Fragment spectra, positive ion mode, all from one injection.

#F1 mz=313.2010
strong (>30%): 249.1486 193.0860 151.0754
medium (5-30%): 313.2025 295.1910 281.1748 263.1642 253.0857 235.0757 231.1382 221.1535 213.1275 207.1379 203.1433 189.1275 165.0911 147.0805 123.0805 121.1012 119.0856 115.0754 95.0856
Ion C17H29O5+, likely [M+H]+ of C17H28O5; structure open. (p = 0.83). Eluted at 7.6 min.
Peaks: 95.0856: C7H11+; 115.0754: C6H11O2+; 119.0856: C9H11+; 123.0805: C8H11O+; 147.0805: C10H11O+; 151.0754: C9H11O2+; 165.0911: C10H13O2+; 203.1433: C14H19O+; 207.1379: C13H19O2+; 213.1275: C15H17O+; 221.1535: C14H21O2+ (loss of C3H8O3); 231.1382: C15H19O2+ (loss of C2H10O3); 249.1486: C15H21O3+ (loss of C2H8O2); 263.1642: C16H23O3+ (loss of CH6O2); 281.1748: C16H25O4+ (loss of CH4O); 295.1910: C17H27O4+ (loss of H2O); 313.2025: C17H29O5+ (precursor)
Ranked candidates for C17H28O5 [M+H]+: 0.11 Arteether, CCOC1OC2OC3(C)CCC4C(C)CCC(C1C)C24OO3; 0.10 methyl 9-(2-methoxy-3,4-dimethyl-5-oxofuran-2-yl)nonanoate, COC(=O)CCCCCCCCC1(OC)OC(=O)C(C)=C1C; 0.79 none of these

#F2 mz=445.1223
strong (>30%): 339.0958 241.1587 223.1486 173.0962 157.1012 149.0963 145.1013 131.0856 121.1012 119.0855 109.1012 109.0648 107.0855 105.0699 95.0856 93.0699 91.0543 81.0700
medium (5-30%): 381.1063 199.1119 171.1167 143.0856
Mass differences fit CH2O2 + H2O to 381.1063. Small ions: 171.1167 C13H15+, 157.1012 C12H13+, 149.0963 C10H13O+, 145.1013 C11H13+, 143.0856 C11H11+, 131.0856 C10H11+, 119.0855 C9H11+, 109.1012 C8H13+, 109.0648 C7H9O+, 107.0855 C8H11+, 105.0699 C8H9+, 95.0856 C7H11+, 93.0699 C7H9+, 91.0543 C7H7+, 81.0700 C6H9+. No confident formula. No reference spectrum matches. Eluted at 7.8 min.

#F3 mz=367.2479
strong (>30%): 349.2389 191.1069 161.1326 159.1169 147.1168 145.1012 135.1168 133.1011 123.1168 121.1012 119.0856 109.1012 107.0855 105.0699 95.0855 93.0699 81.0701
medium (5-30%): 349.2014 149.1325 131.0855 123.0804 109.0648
Ion C21H35O5+, likely [M+H]+ of C21H34O5; structure open. (p = 0.79). Eluted at 8.0 min.
Peaks: 81.0701: C6H9+; 93.0699: C7H9+; 95.0855: C7H11+; 105.0699: C8H9+; 107.0855: C8H11+; 109.0648: C7H9O+; 109.1012: C8H13+; 119.0856: C9H11+; 123.0804: C8H11O+; 123.1168: C9H15+; 131.0855: C10H11+; 133.1011: C10H13+; 135.1168: C10H15+; 145.1012: C11H13+; 147.1168: C11H15+; 149.1325: C11H17+; 159.1169: C12H15+; 161.1326: C12H17+; 191.1069: C12H15O2+

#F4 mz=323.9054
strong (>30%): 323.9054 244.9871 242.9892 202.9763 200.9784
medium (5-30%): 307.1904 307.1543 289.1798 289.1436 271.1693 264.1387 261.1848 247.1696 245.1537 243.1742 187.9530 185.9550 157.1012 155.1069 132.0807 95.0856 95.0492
Small ions: 95.0856 C7H11+, 95.0492 C6H7O+. No confident formula. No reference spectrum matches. Eluted at 8.4 min.

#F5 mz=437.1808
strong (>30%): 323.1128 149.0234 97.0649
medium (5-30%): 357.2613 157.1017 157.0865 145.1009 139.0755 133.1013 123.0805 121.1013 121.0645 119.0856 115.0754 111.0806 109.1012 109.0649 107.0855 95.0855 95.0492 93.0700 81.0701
Best ion formula, uncertain: C22H29O9+. (p = 0.81). Eluted at 8.5 min.
Peaks: 81.0701: C6H9+; 93.0700: C7H9+; 95.0492: C6H7O+; 95.0855: C7H11+; 97.0649: C6H9O+; 107.0855: C8H11+; 109.0649: C7H9O+; 109.1012: C8H13+; 111.0806: C7H11O+; 115.0754: C6H11O2+; 119.0856: C9H11+; 121.0645: C8H9O+; 123.0805: C8H11O+; 133.1013: C10H13+; 139.0755: C8H11O2+; 145.1009: C11H13+; 149.0234: C8H5O3+; 157.0865: C8H13O3+; 157.1017: C12H13+; 323.1128: C16H19O7+

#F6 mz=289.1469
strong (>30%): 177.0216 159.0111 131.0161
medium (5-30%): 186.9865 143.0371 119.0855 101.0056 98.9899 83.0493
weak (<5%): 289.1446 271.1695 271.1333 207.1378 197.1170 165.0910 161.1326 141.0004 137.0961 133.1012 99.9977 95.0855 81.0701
Formula candidates: C14H25O4S+ (84% of fragment height). If right, neutral C14H24O4S, [M+H]+. Assuming C14H25O4S+: fragments: 177.0216 C6H9O4S+, 159.0111 C6H7O3S+, 131.0161 C5H7O2S+, 119.0855 C9H11+, 101.0056 C4H5OS+, 98.9899 C4H3OS+, 83.0493 C5H7O+. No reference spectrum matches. Eluted at 8.5 min.

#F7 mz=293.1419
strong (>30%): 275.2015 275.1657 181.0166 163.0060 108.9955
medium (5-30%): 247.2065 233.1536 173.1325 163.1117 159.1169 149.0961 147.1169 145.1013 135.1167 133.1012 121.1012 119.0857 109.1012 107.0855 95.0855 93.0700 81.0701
Small ions: 173.1325 C13H17+, 163.1117 C11H15O+, 159.1169 C12H15+, 149.0961 C10H13O+, 147.1169 C11H15+, 145.1013 C11H13+, 135.1167 C10H15+, 133.1012 C10H13+, 119.0857 C9H11+, 109.1012 C8H13+, 107.0855 C8H11+, 95.0855 C7H11+, 93.0700 C7H9+, 81.0701 C6H9+. No confident formula. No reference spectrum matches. Eluted at 8.6 min.

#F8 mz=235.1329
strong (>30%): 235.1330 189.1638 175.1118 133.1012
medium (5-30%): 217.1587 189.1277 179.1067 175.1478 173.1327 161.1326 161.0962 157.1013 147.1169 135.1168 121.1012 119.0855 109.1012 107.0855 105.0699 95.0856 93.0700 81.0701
The ion is C14H19O3+. (p = 1.00). Eluted at 8.9 min.
Peaks: 81.0701: C6H9+; 93.0700: C7H9+; 95.0856: C7H11+; 105.0699: C8H9+; 107.0855: C8H11+; 109.1012: C8H13+; 119.0855: C9H11+; 133.1012: C10H13+; 135.1168: C10H15+; 147.1169: C11H15+ (loss of C3H4O3); 157.1013: C12H13+ (loss of C2H6O3); 161.0962: C11H13O+ (loss of C3H6O2); 161.1326: C12H17+ (loss of C2H2O3); 173.1327: C13H17+ (loss of CH2O3); 175.1118: C12H15O+ (loss of C2H4O2); 179.1067: C11H15O2+ (loss of C3H4O); 189.1277: C13H17O+ (loss of CH2O2); 235.1330: C14H19O3+ (precursor)

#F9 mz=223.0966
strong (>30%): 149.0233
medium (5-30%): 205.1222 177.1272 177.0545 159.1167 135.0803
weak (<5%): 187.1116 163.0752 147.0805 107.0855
Tentatively Diethyl phthalate, CCOC(=O)c1ccccc1C(=O)OCC or a related isomer (C12H14O4, [M+H]+). (p = 0.60). Eluted at 9.1 min.
Peaks: 135.0803: C9H11O+ (loss of C3H4O3); 149.0233: C8H5O3+ (loss of C4H10O); 177.0545: C10H9O3+ (loss of C2H6O)
Ranked candidates for C12H14O4 [M+H]+: 0.46 Diethyl phthalate, CCOC(=O)c1ccccc1C(=O)OCC; 0.54 none of these

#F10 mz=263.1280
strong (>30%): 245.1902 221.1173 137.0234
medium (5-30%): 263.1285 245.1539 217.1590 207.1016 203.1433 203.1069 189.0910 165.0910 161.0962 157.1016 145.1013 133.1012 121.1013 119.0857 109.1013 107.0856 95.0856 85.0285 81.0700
Best ion formula, uncertain: C15H19O4+. (p = 0.81). Eluted at 9.1 min.
Peaks: 81.0700: C6H9+; 85.0285: C4H5O2+; 95.0856: C7H11+; 107.0856: C8H11+; 109.1013: C8H13+; 119.0857: C9H11+; 133.1012: C10H13+; 137.0234: C7H5O3+; 145.1013: C11H13+; 157.1016: C12H13+; 161.0962: C11H13O+; 165.0910: C10H13O2+ (loss of C5H6O2); 189.0910: C12H13O2+ (loss of C3H6O2); 203.1069: C13H15O2+ (loss of C2H4O2); 207.1016: C12H15O3+ (loss of C3H4O); 221.1173: C13H17O3+ (loss of C2H2O); 263.1285: C15H19O4+ (precursor)

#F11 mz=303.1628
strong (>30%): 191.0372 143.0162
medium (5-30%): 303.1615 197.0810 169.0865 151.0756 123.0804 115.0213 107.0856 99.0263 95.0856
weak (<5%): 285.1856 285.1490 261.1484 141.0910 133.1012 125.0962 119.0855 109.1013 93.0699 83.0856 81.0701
Formula candidates: C15H27O4S+ (86% of fragment height). If right, neutral C15H26O4S, [M+H]+. Assuming C15H27O4S+: fragment formulas: 197.0810 C10H13O4+, 191.0372 C7H11O4S+, 169.0865 C9H13O3+, 151.0756 C9H11O2+, 143.0162 C6H7O2S+, 141.0910 C8H13O2+, 123.0804 C8H11O+, 115.0213 C5H7OS+, 107.0856 C8H11+, 99.0263 C5H7S+, 95.0856 C7H11+. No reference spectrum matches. Eluted at 9.1 min.

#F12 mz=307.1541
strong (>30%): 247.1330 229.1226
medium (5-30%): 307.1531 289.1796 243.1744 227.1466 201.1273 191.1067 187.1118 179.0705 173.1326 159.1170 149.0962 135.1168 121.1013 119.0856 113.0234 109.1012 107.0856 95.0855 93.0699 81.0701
Tentatively C=C1CCC(OC(C)=O)C2(C)CC3(O)OC(=O)C(C)=C3CC12 or a related isomer (C17H22O5, [M+H]+). (p = 0.58). Eluted at 9.1 min.
Peaks: 81.0701: C6H9+; 93.0699: C7H9+; 95.0855: C7H11+; 107.0856: C8H11+; 109.1012: C8H13+; 113.0234: C5H5O3+; 119.0856: C9H11+; 135.1168: C10H15+; 149.0962: C10H13O+; 159.1170: C12H15+; 173.1326: C13H17+; 179.0705: C10H11O3+; 187.1118: C13H15O+; 191.1067: C12H15O2+; 201.1273: C14H17O+; 229.1226: C15H17O2+ (loss of C2H6O3); 247.1330: C15H19O3+ (loss of C2H4O2); 307.1531: C17H23O5+ (precursor)
Ranked candidates for C17H22O5 [M+H]+: 0.31 C=C1CCC(OC(C)=O)C2(C)CC3(O)OC(=O)C(C)=C3CC12; 0.69 none of these

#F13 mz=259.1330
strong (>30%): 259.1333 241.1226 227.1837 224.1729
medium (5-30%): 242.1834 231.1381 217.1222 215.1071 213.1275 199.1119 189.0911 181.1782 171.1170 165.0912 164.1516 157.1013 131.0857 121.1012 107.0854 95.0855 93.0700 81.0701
The ion is C16H19O3+. (p = 0.90). Eluted at 9.2 min.
Peaks: 81.0701: C6H9+; 93.0700: C7H9+; 95.0855: C7H11+; 107.0854: C8H11+; 131.0857: C10H11+; 157.1013: C12H13+; 165.0912: C10H13O2+ (loss of C6H6O); 171.1170: C13H15+ (loss of C3H4O3); 189.0911: C12H13O2+ (loss of C4H6O); 199.1119: C14H15O+ (loss of C2H4O2); 213.1275: C15H17O+ (loss of CH2O2); 215.1071: C14H15O2+ (loss of C2H4O); 217.1222: C14H17O2+ (loss of C2H2O); 231.1381: C15H19O2+ (loss of CO); 241.1226: C16H17O2+ (loss of H2O); 259.1333: C16H19O3+ (precursor)

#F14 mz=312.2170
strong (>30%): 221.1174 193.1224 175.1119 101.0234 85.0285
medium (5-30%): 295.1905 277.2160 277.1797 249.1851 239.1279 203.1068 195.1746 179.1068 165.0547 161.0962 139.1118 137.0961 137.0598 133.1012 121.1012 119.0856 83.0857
Ion C17H30NO4+, likely [M+NH4]+ of C17H26O4; structure open. (p = 0.87). Eluted at 9.5 min.
Peaks: 83.0857: C6H11+; 85.0285: C4H5O2+; 101.0234: C4H5O3+; 119.0856: C9H11+; 133.1012: C10H13+; 137.0598: C8H9O2+; 137.0961: C9H13O+; 139.1118: C9H15O+; 161.0962: C11H13O+; 165.0547: C9H9O3+; 179.1068: C11H15O2+; 193.1224: C12H17O2+; 195.1746: C13H23O+; 239.1279: C13H19O4+ (loss of C4H11N); 249.1851: C16H25O2+ (loss of CH5NO2); 277.1797: C17H25O3+ (loss of H2O + NH3); 295.1905: C17H27O4+ (loss of NH3)

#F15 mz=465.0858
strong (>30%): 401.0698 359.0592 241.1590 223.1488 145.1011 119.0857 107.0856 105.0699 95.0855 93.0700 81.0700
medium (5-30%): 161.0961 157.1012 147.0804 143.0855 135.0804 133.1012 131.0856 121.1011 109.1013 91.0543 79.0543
Mass differences fit CH2O2 + H2O to 401.0698. Small ions: 157.1012 C12H13+, 145.1011 C11H13+, 143.0855 C11H11+, 135.0804 C9H11O+, 133.1012 C10H13+, 131.0856 C10H11+, 119.0857 C9H11+, 109.1013 C8H13+, 107.0856 C8H11+, 105.0699 C8H9+, 95.0855 C7H11+, 93.0700 C7H9+, 91.0543 C7H7+, 81.0700 C6H9+, 79.0543 C6H7+. Formula candidates: C21H21O10S+ (100% of fragment height). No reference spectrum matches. Eluted at 9.6 min.

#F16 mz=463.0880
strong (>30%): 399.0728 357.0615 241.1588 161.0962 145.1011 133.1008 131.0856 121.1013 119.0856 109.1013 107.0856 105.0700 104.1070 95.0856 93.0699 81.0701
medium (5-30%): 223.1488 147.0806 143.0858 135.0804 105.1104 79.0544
Mass differences fit CH2O2 + H2O to 399.0728. Small ions: 145.1011 C11H13+, 143.0858 C11H11+, 135.0804 C9H11O+, 133.1008 C10H13+, 131.0856 C10H11+, 119.0856 C9H11+, 109.1013 C8H13+, 107.0856 C8H11+, 105.0700 C8H9+, 104.1070 C5H14NO+, 95.0856 C7H11+, 93.0699 C7H9+, 81.0701 C6H9+, 79.0544 C6H7+. Formula candidates: C22H15N4O8+ (90% of fragment height). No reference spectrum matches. Eluted at 9.6 min.

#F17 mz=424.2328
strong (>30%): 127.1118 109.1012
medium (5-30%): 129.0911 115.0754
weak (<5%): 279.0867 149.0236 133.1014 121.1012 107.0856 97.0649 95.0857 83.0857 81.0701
Best ion formula, uncertain: C22H34NO7+. (p = 0.68). Eluted at 9.6 min.
Peaks: 83.0857: C6H11+; 97.0649: C6H9O+; 109.1012: C8H13+; 115.0754: C6H11O2+; 127.1118: C8H15O+; 129.0911: C7H13O2+

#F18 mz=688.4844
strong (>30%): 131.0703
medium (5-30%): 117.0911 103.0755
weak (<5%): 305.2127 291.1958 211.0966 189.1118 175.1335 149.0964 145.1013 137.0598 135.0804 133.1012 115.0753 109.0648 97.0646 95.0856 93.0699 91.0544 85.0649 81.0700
Best ion formula, uncertain: C33H70NO13+. (p = 0.90). Eluted at 9.7 min.
Peaks: 103.0755: C5H11O2+; 115.0753: C6H11O2+; 117.0911: C6H13O2+; 131.0703: C6H11O3+; 175.1335: C9H19O3+

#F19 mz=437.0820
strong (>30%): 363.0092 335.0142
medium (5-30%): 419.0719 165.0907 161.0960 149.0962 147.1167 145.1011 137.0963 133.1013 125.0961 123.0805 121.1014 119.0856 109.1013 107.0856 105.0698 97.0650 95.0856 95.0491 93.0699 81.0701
Mass differences fit H2O to 419.0719. Formula candidates: C18H17N2O11+ (100% of fragment height); C24H19Cl2N2O2+ (100% of fragment height). If right, neutral C18H16N2O11, [M+H]+. Assuming C18H17N2O11+: fragment formulas: 419.0719 C18H15N2O10+, 335.0142 C13H7N2O9+, 165.0907 C10H13O2+, 161.0960 C11H13O+, 149.0962 C10H13O+, 145.1011 C11H13+, 133.1013 C10H13+, 123.0805 C8H11O+, 119.0856 C9H11+, 107.0856 C8H11+, 105.0698 C8H9+, 97.0650 C6H9O+, 95.0856 C7H11+, 95.0491 C6H7O+, 93.0699 C7H9+, 81.0701 C6H9+. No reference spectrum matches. Eluted at 9.8 min.

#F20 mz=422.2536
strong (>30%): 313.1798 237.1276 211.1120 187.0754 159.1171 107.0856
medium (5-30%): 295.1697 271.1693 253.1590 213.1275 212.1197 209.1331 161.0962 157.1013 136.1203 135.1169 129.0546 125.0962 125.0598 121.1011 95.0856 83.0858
Best ion formula, uncertain: C23H36NO6+. (p = 0.54). Eluted at 9.8 min.
Peaks: 83.0858: C6H11+; 95.0856: C7H11+; 107.0856: C8H11+; 125.0598: C7H9O2+; 125.0962: C8H13O+; 129.0546: C6H9O3+; 135.1169: C10H15+; 157.1013: C12H13+; 159.1171: C12H15+; 161.0962: C11H13O+; 187.0754: C12H11O2+; 209.1331: C16H17+; 211.1120: C15H15O+; 212.1197: C15H16O+•; 213.1275: C15H17O+; 271.1693: C18H23O2+; 295.1697: C20H23O2+; 313.1798: C20H25O3+

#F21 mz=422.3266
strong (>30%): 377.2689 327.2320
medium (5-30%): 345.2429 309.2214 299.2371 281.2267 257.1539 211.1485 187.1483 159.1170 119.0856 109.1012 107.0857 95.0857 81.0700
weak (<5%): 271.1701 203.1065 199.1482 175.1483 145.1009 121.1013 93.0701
Best ion formula, uncertain: C25H44NO4+. (p = 0.59). Eluted at 9.9 min.
Peaks: 81.0700: C6H9+; 93.0701: C7H9+; 95.0857: C7H11+; 107.0857: C8H11+; 109.1012: C8H13+; 119.0856: C9H11+; 145.1009: C11H13+; 159.1170: C12H15+; 175.1483: C13H19+; 187.1483: C14H19+; 199.1482: C15H19+; 203.1065: C13H15O2+; 211.1485: C16H19+; 309.2214: C22H29O+; 327.2320: C22H31O2+ (loss of C3H13NO2); 345.2429: C22H33O3+ (loss of C3H11NO); 377.2689: C23H37O4+ (loss of C2H7N)

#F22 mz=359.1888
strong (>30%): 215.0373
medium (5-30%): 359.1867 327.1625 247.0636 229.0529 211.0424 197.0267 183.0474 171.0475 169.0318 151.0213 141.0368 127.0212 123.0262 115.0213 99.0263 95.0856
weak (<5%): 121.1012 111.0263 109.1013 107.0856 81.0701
Mass differences fit CH4O to 327.1625. Small ions: 95.0856 C7H11+. Formula candidates: C18H31O5S+ (96% of fragment height). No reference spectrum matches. Eluted at 10.0 min.

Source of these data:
Source given for the study: environmental samples
Instrument: Q Exactive
Study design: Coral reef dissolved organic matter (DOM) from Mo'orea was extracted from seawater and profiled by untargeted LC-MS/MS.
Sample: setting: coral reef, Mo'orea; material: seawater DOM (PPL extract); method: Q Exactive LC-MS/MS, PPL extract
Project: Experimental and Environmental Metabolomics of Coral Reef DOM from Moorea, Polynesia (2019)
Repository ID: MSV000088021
